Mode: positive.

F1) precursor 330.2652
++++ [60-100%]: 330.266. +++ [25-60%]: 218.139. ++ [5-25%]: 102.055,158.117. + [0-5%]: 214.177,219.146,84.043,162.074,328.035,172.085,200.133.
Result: Best ion formula, uncertain: C18H36NO4+. A better scan would help confirm this. RT 3.8 min.
Peaks: 330.266: C18H36NO4+ (precursor); 218.139: C10H20NO4+; 158.117: C8H16NO2+; 102.055: C4H8NO2+

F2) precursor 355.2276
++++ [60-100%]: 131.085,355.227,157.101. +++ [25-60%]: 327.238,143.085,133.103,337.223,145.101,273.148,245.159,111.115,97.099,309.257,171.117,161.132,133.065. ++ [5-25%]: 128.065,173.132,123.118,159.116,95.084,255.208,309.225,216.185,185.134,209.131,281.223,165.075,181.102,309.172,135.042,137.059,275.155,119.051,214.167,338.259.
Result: Best ion formula, uncertain: C23H31O3+. A better scan would help confirm this. RT 3.9 min.

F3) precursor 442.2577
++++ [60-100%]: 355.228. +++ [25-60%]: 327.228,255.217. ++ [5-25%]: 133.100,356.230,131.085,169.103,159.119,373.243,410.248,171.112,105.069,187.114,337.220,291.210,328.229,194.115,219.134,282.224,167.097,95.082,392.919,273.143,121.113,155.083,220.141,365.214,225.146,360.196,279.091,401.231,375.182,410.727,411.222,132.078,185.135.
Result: Low-mass fragments fit 131.085 C10H11+, 105.069 C8H9+. RT 3.9 min.

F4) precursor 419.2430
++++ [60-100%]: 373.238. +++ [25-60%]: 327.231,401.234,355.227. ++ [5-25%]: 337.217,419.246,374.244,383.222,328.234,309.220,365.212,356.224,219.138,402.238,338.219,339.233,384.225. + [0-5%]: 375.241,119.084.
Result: Ion C24H35O6+, likely [M+H]+ of C24H34O6; structure open. RT 3.9 min.
Ranked candidates for C24H34O6 [M+H]+: CC(C)C1=CC23CCC4C(C)(C(=O)O)CCCC4(C)C2CC1C(C(=O)O)C3C(=O)O 0.49; CC(C)C1=CC23CCC4C(C)(C(=O)O)CCCC4(C)C2CC1C(OC=O)C3C(=O)O 0.17; O=C(O)C1(CCCCCc2ccc(CCCCCC3(C(=O)O)CC3)c(O)c2O)CC1 0.05; not listed 0.29
Peaks: 419.246: C24H35O6+ (precursor); 401.234: C24H33O5+ (loss of H2O); 383.222: C24H31O4+ (loss of 2 H2O); 374.244: C23H34O4+•; 373.238: C23H33O4+ (loss of CH2O2); 365.212: C24H29O3+ (loss of 3 H2O); 355.227: C23H31O3+ (loss of CH2O2 + H2O); 339.233: C23H31O2+ (loss of CH4O4); 337.217: C23H29O2+ (loss of CH6O4); 327.231: C22H31O2+ (loss of C2H4O4); 309.220: C22H29O+; 219.138: C14H19O2+

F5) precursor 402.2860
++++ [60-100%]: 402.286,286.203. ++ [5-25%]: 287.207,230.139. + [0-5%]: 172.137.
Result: Tentatively butyl 3-[bis(3-butoxy-3-oxopropyl)amino]propanoate, CCCCOC(=O)CCN(CCC(=O)OCCCC)CCC(=O)OCCCC (C21H39NO6, [M+H]+). RT 4.0 min.
Ranked candidates for C21H39NO6 [M+H]+: butyl 3-[bis(3-butoxy-3-oxopropyl)amino]propanoate, CCCCOC(=O)CCN(CCC(=O)OCCCC)CCC(=O)OCCCC 0.54; CC(C)COC(=O)CCN(CCC(=O)OCC(C)C)CCC(=O)OCC(C)C 0.09; not listed 0.37
Peaks: 402.286: C21H40NO6+ (precursor); 286.203: C15H28NO4+; 230.139: C11H20NO4+

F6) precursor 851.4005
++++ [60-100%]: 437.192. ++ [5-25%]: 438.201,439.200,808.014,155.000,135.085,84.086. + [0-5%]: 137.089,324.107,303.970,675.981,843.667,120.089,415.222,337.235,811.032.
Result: Best ion formula, uncertain: C48H60NaO12+. A better scan would help confirm this. RT 4.0 min.
Peaks: 415.222: C26H32NaO3+

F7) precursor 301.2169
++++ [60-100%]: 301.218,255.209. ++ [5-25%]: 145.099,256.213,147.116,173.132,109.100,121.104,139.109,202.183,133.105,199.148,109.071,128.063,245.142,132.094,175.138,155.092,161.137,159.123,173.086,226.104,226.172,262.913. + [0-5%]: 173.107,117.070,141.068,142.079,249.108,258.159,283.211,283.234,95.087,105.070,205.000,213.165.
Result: Composition C20H29O2+; not identified further. RT 4.0 min.

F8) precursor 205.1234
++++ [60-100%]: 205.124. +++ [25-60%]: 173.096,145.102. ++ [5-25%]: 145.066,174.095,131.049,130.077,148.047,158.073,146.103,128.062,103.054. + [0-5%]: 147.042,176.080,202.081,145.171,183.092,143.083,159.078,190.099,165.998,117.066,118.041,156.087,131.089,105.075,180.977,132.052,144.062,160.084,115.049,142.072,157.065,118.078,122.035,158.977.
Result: Tentative formulas, best first: C13H17O2+ (51% of fragment height). Under C13H17O2+: fragments: 173.096 C12H13O+, 157.065 C11H9O+, 145.102 C11H13+, 131.049 C9H7O+, 103.054 C8H7+. Precursor loses CH4O to 173.096, C2H4O2 to 145.102. RT 4.1 min.

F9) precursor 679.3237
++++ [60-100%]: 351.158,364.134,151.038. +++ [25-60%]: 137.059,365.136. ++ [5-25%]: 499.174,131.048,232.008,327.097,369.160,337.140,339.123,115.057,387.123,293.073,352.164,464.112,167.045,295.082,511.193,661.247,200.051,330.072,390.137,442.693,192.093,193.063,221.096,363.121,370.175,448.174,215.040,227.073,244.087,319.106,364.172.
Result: Best ion formula, uncertain: C40H48NaO8+. A better scan would help confirm this. RT 4.1 min.
Peaks: 339.123: C20H19O5+; 337.140: C19H22NaO4+; 327.097: C20H16NaO3+; 295.082: C14H15O7+; 221.096: C16H13O+; 193.063: C12H10NaO+; 192.093: C15H12+•; 151.038: C8H7O3+; 137.059: C8H9O2+; 131.048: C9H7O+

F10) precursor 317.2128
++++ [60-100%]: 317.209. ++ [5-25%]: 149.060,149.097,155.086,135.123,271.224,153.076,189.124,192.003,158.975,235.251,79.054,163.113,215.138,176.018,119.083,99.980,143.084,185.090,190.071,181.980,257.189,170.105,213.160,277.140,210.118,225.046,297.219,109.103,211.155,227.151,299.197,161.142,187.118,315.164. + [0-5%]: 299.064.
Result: Best ion formula, uncertain: C20H29O3+. RT 4.3 min.

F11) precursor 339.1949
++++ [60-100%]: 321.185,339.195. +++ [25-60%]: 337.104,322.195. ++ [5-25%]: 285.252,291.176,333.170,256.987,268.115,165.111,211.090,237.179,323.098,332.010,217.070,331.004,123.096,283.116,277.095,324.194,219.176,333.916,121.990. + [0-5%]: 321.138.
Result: Best ion formula, uncertain: C22H27O3+. RT 4.3 min.
Peaks: 339.195: C22H27O3+ (precursor); 321.185: C22H25O2+ (loss of H2O); 291.176: C21H23O+ (loss of CH4O2)

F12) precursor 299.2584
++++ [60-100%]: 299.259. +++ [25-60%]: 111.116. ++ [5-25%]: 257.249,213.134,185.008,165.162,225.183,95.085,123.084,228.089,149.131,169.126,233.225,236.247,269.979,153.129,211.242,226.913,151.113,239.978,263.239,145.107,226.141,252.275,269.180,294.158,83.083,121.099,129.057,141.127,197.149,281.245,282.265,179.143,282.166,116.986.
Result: Composition C18H35O3+; not identified further. RT 4.4 min.

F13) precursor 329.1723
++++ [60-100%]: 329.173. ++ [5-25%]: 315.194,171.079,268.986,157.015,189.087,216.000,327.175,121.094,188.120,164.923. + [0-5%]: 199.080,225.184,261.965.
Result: Best ion formula, uncertain: C18H26NaO4+. A better scan would help confirm this. RT 4.5 min.

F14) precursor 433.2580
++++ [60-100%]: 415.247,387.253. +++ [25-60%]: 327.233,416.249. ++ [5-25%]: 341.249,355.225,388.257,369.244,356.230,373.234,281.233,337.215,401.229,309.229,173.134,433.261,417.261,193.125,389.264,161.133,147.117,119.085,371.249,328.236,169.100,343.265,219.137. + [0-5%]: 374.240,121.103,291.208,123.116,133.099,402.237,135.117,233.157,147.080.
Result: Ion C25H37O6+, likely [M+H]+ of C25H36O6; structure open. RT 4.5 min.
Peaks: 433.261: C25H37O6+ (precursor); 415.247: C25H35O5+ (loss of H2O); 387.253: C24H35O4+ (loss of CH2O2); 369.244: C24H33O3+ (loss of CH2O2 + H2O); 355.225: C23H31O3+ (loss of C2H6O3); 343.265: C23H35O2+ (loss of C2H2O4); 341.249: C23H33O2+ (loss of C2H4O4); 337.215: C23H29O2+ (loss of C2H8O4); 327.233: C22H31O2+; 219.137: C14H19O2+; 173.134: C13H17+; 169.100: C13H13+; 161.133: C12H17+; 147.117: C11H15+; 147.080: C10H11O+; 135.117: C10H15+; 123.116: C9H15+; 119.085: C9H11+

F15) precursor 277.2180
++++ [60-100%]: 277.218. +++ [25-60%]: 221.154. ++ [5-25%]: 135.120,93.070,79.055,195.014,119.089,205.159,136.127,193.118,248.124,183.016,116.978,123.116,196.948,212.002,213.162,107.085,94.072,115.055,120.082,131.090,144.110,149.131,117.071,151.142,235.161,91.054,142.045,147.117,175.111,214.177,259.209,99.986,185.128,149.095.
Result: Precursor loses C4H8 to 221.154. Low-mass fragments fit 117.071 C9H9+, 93.070 C7H9+, 79.055 C6H7+. RT 4.9 min.

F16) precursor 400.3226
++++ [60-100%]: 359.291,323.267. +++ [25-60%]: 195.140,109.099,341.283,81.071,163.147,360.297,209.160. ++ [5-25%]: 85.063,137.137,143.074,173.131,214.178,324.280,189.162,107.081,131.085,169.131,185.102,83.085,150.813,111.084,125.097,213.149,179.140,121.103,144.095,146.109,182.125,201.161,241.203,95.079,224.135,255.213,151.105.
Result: Best ion formula, uncertain: C26H42NO2+. A better scan would help confirm this. Much of the strong signal is not assigned to this ion. RT 5.2 min.
